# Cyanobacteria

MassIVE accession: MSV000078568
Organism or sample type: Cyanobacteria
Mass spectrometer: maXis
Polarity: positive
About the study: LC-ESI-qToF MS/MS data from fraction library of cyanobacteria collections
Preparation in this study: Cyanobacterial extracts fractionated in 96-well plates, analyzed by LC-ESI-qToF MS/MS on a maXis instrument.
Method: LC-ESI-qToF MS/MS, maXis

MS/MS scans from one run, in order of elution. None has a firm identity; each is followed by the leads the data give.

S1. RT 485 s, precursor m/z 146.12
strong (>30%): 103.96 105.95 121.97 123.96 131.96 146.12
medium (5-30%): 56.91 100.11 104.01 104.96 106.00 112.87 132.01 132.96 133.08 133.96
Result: Likely inorganic or metal-containing ion. Estimated probability 0.80.

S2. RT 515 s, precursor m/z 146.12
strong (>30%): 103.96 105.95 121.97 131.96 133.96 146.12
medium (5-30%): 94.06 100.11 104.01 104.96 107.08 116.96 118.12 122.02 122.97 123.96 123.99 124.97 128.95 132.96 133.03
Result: Likely inorganic or metal-containing ion. Estimated probability 0.80.

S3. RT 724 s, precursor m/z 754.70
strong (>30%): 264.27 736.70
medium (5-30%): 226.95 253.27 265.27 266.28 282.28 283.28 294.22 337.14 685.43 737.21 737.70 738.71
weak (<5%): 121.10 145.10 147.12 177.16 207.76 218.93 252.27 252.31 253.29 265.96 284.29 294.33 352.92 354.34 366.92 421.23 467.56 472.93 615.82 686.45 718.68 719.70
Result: Likely the lipid Cer 50:5;O2 (C50H91NO3, [M+H]+). Estimated probability 0.75.

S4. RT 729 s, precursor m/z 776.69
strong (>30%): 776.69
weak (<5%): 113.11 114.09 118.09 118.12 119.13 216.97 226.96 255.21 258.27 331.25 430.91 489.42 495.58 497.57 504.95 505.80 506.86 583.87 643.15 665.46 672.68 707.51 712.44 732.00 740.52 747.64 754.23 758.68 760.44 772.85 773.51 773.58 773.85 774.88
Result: Best ion formula, uncertain: C50H91NNaO3+. This ion alone may not settle the call.
